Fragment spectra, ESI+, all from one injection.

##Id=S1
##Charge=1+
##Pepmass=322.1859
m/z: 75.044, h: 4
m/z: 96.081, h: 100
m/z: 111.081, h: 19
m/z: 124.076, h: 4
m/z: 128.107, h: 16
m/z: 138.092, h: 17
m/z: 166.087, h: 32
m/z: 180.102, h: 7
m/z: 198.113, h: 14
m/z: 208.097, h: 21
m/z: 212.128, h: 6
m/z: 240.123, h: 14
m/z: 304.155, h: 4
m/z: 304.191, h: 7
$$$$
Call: Candidate ion formulas, none certain: C14H28NO7+ (81% of fragment height). Assuming C14H28NO7+: fragment formulas: 240.123 C12H18NO4+, 212.128 C11H18NO3+, 208.097 C11H14NO3+, 166.087 C9H12NO2+, 111.081 C7H11O+. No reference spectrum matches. Observed at 4.0 min.

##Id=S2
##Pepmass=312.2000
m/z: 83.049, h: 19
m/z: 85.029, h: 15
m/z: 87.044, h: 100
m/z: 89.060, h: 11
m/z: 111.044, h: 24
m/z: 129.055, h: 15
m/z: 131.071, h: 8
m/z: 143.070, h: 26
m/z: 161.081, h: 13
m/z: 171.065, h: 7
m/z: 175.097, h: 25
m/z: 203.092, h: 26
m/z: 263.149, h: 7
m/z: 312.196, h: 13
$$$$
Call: Low-mass fragments fit 111.044 C6H7O2+, 89.060 C4H9O2+, 87.044 C4H7O2+, 85.029 C4H5O2+, 83.049 C5H7O+. Formula: undetermined. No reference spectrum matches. Observed at 4.0 min.

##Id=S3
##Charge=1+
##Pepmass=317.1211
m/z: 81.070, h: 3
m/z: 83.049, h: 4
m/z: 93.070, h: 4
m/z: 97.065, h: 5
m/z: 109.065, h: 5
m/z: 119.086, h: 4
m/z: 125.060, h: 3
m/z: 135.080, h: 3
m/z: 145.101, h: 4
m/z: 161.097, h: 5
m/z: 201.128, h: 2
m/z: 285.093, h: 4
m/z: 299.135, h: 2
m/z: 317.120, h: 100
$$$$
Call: Ion formula probably C12H22NaO8+. This spectrum alone may not be enough to confirm it. Estimated probability 0.55. Observed at 4.0 min.
Peak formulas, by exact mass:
  m/z 81.070 C6H9+
  m/z 83.049 C5H7O+
  m/z 93.070 C7H9+
  m/z 97.065 C6H9O+
  m/z 109.065 C7H9O+
  m/z 119.086 C9H11+
  m/z 125.060 C7H9O2+
  m/z 135.080 C9H11O+
  m/z 145.101 C11H13+
  m/z 161.097 C11H13O+
  m/z 317.120 precursor

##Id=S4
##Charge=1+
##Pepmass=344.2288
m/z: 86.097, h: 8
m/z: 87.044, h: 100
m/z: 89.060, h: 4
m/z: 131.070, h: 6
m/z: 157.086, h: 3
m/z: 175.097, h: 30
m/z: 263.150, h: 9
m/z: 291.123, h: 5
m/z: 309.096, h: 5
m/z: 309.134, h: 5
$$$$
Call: Tentatively heptaethylene glycol, OCCOCCOCCOCCOCCOCCOCCO (C14H30O8, [M+NH4]+). Estimated probability 0.68. Observed at 4.0 min.
Chance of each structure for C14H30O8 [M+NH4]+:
  heptaethylene glycol, OCCOCCOCCOCCOCCOCCOCCO 0.68
  not listed 0.32
Peak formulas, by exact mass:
  m/z 87.044 C4H7O2+
  m/z 89.060 C4H9O2+
  m/z 131.070 C6H11O3+
  m/z 175.097 C8H15O4+
  m/z 263.150 C12H23O6+

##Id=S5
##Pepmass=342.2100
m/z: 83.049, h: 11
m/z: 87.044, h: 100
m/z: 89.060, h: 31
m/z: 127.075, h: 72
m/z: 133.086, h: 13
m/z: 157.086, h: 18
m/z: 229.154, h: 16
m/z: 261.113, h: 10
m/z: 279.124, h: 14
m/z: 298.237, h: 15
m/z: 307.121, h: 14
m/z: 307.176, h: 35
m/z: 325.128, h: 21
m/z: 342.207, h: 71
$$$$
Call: Low-mass fragments fit 157.086 C8H13O3+, 133.086 C6H13O3+, 127.075 C7H11O2+, 89.060 C4H9O2+, 87.044 C4H7O2+, 83.049 C5H7O+. Possible markers: 89.060 (polyethylene glycol unit). Formula: undetermined. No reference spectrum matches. Observed at 4.0 min.

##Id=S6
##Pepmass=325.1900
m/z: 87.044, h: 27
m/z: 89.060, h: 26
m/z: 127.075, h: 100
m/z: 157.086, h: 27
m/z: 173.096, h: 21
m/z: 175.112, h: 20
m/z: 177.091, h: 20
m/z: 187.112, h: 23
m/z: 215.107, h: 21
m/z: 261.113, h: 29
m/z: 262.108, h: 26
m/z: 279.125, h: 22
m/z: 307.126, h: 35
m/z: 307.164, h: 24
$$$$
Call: Low-mass fragments fit 127.075 C7H11O2+, 89.060 C4H9O2+, 87.044 C4H7O2+. Possible markers: 89.060 (polyethylene glycol unit). Formula: undetermined. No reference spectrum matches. Observed at 4.0 min.

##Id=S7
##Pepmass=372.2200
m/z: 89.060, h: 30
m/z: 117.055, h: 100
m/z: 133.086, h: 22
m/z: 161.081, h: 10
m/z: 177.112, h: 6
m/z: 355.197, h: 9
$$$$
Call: Candidate ion formulas, none certain: C19H34NO4S+ (85% of fragment height). Assuming C19H34NO4S+: fragment formulas: 161.081 C7H13O4+, 117.055 C5H9O3+. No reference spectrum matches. Observed at 4.0 min.

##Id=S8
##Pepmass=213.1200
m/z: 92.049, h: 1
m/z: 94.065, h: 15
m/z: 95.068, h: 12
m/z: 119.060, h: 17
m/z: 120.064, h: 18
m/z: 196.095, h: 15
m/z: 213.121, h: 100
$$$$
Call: Formula: undetermined. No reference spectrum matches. Observed at 4.1 min.

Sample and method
Source given for the study: environmental samples
Mass spectrometer: Q Exactive
Sample: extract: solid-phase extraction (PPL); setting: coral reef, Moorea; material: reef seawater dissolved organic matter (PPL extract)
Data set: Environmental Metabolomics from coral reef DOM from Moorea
